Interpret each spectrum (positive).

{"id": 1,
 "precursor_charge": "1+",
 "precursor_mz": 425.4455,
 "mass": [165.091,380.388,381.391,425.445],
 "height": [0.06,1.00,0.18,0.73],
 "annotation": ["","C25H50NO+ loss of C2H7N","","C27H57N2O+ precursor"]}
Call: [M+H]+ of C27H56N2O; probably N-[3-(dimethylamino)propyl]docosanamide, CCCCCCCCCCCCCCCCCCCCCC(=O)NCCCN(C)C or a near isomer. Estimated probability 0.72. Elutes at 9.7 min.
Candidates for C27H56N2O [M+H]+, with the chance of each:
- N-[3-(dimethylamino)propyl]docosanamide, CCCCCCCCCCCCCCCCCCCCCC(=O)NCCCN(C)C 0.72
- not listed 0.28

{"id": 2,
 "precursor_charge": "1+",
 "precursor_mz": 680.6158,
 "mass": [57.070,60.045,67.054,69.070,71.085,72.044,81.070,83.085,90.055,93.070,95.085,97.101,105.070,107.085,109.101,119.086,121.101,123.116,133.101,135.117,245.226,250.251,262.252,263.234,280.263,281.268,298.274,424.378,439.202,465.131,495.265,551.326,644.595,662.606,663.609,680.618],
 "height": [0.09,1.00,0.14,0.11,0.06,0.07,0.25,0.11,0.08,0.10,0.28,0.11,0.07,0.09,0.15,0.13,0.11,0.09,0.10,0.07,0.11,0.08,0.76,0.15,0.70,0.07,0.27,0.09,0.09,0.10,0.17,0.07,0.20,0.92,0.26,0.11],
 "annotation": ["C4H9+","C2H6NO+","C5H7+","C5H9+","C5H11+","C3H6NO+","C6H9+","C6H11+","C3H8NO2+","C7H9+","C7H11+","C7H13+","C8H9+","C8H11+","C8H13+","C9H11+","","C9H15+","C10H13+","C10H15+","C18H29+","","C18H32N+","","C18H34NO+","","C18H36NO2+","C26H50NO3+","","","","","C42H78NO3+ loss of 2 H2O","C42H80NO4+ loss of H2O","","C42H82NO5+ precursor"]}
Call: C42H82NO5+; most likely C42H81NO5 as [M+H]+. No structure assigned. Estimated probability 0.84. Elutes at 12.0 min.

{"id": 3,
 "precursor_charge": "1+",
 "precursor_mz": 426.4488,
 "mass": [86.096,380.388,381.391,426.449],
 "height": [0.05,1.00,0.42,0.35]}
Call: Tentatively N-[3-(dimethylamino)propyl]docosanamide, CCCCCCCCCCCCCCCCCCCCCC(=O)NCCCN(C)C or a related isomer (C27H56N2O, [M+H]+). What was isolated is the M+1 isotope of that ion. Estimated probability 0.57. Elutes at 9.5 min.

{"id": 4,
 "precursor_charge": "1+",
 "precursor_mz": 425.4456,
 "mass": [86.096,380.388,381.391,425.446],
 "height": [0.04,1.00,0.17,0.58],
 "annotation": ["C5H12N+","C25H50NO+ loss of C2H7N","","C27H57N2O+ precursor"]}
Call: [M+H]+ of C27H56N2O; probably N-[3-(dimethylamino)propyl]docosanamide, CCCCCCCCCCCCCCCCCCCCCC(=O)NCCCN(C)C or a near isomer. Estimated probability 0.72. Elutes at 11.0 min.
Candidates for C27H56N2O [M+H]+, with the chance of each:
- N-[3-(dimethylamino)propyl]docosanamide, CCCCCCCCCCCCCCCCCCCCCC(=O)NCCCN(C)C 0.72
- not listed 0.28

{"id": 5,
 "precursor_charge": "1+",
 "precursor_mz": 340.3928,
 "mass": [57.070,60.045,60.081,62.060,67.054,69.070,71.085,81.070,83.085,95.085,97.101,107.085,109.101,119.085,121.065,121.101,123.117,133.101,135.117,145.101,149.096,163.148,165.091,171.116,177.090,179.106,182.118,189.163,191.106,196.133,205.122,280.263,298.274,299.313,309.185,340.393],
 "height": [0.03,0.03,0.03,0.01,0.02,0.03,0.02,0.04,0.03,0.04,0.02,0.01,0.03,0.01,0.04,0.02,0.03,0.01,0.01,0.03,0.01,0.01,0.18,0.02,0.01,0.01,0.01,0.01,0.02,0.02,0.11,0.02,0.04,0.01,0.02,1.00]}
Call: Low-mass fragments fit 135.117 C10H15+, 133.101 C10H13+, 123.117 C9H15+, 121.065 C8H9O+, 119.085 C9H11+, 109.101 C8H13+, 107.085 C8H11+, 97.101 C7H13+, 95.085 C7H11+, 83.085 C6H11+, 81.070 C6H9+, 71.085 C5H11+, 69.070 C5H9+, 67.054 C5H7+, 62.060 C2H8NO+, 60.081 C3H10N+, 60.045 C2H6NO+, 57.070 C4H9+. Elutes at 9.1 min.

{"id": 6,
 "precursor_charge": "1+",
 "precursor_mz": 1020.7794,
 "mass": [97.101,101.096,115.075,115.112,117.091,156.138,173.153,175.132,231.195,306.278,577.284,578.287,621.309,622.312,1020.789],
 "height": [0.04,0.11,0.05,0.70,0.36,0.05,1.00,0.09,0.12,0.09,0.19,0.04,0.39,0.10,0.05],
 "annotation": ["C7H13+","C6H13O+","C6H11O2+","C7H15O+","C6H13O2+","C9H18NO+","C10H21O2+","C9H19O3+","C13H27O3+","C20H36NO+","","","","",""]}
Call: Tentative composition C52H110NO17+. Estimated probability 0.64. Elutes at 9.1 min.
Candidates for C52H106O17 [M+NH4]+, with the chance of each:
- CCCCOCC(C)OCC(C)OCC(C)OCC(C)OCC(C)OCC(C)OCC(C)OCC(C)OCC(C)OCC(C)OCC(C)OCC(C)OCC(C)OCC(C)OCC(C)OCC(C)O 0.48
- not listed 0.52

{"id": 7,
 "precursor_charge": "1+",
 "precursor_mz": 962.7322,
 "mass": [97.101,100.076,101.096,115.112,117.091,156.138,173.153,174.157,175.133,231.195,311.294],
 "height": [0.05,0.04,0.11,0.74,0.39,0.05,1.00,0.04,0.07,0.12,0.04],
 "annotation": ["C7H13+","","C6H13O+","C7H15O+","C6H13O2+","C9H18NO+","C10H21O2+","","C9H19O3+","C13H27O3+","C20H39O2+"]}
Call: Tentative composition C49H104NO16+. Estimated probability 0.50. Elutes at 8.9 min.
Candidates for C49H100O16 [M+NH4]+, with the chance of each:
- CCCCOCC(C)OCC(C)OCC(C)OCC(C)OCC(C)OCC(C)OCC(C)OCC(C)OCC(C)OCC(C)OCC(C)OCC(C)OCC(C)OCC(C)OCC(C)O (in silico) 0.13
- not listed 0.87

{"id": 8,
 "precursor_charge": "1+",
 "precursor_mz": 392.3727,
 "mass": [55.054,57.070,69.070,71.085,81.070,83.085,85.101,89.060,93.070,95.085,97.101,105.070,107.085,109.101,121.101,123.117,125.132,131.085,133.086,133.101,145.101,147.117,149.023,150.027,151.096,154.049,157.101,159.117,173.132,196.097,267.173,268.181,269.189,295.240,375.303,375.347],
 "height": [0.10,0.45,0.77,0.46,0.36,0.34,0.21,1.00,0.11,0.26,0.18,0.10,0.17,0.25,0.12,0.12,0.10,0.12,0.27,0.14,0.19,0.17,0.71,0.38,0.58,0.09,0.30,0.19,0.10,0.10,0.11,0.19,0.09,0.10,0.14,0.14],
 "annotation": ["C4H7+","C4H9+","C5H9+","C5H11+","C6H9+","C6H11+","C6H13+","","C7H9+","C7H11+","C7H13+","C8H9+","C8H11+","C8H13+","","C9H15+","C9H17+","","","C10H13+","","C11H15+","","","C6H15O4+","","","","","","","","","","","C22H47O4+ loss of NH3"]}
Call: Tentative composition C22H50NO4+. The call may need more than this one scan. Estimated probability 0.59. Elutes at 8.9 min.

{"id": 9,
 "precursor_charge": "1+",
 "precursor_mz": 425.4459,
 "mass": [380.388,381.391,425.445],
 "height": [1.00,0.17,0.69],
 "annotation": ["C25H50NO+ loss of C2H7N","","C27H57N2O+ precursor"]}
Call: [M+H]+ of C27H56N2O; probably N-[3-(dimethylamino)propyl]docosanamide, CCCCCCCCCCCCCCCCCCCCCC(=O)NCCCN(C)C or a near isomer. Estimated probability 0.72. Elutes at 12.1 min.
Candidates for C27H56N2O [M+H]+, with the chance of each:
- N-[3-(dimethylamino)propyl]docosanamide, CCCCCCCCCCCCCCCCCCCCCC(=O)NCCCN(C)C 0.72
- not listed 0.28

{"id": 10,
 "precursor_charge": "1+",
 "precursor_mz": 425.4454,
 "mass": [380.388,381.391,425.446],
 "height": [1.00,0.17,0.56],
 "annotation": ["C25H50NO+ loss of C2H7N","","C27H57N2O+ precursor"]}
Call: [M+H]+ of C27H56N2O; probably N-[3-(dimethylamino)propyl]docosanamide, CCCCCCCCCCCCCCCCCCCCCC(=O)NCCCN(C)C or a near isomer. Estimated probability 0.72. Elutes at 11.5 min.
Candidates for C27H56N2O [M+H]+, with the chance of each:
- N-[3-(dimethylamino)propyl]docosanamide, CCCCCCCCCCCCCCCCCCCCCC(=O)NCCCN(C)C 0.72
- not listed 0.28

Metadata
Source: Alternaria
MS platform: Q Exactive
Study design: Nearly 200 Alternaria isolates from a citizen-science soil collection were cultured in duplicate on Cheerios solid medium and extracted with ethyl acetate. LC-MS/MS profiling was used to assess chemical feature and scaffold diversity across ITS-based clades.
Time: 3 weeks
Material: fungal culture extract
Extract: ethyl acetate
Method: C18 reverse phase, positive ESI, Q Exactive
Title: Chemical and Genetic Fungal Diversity
MassIVE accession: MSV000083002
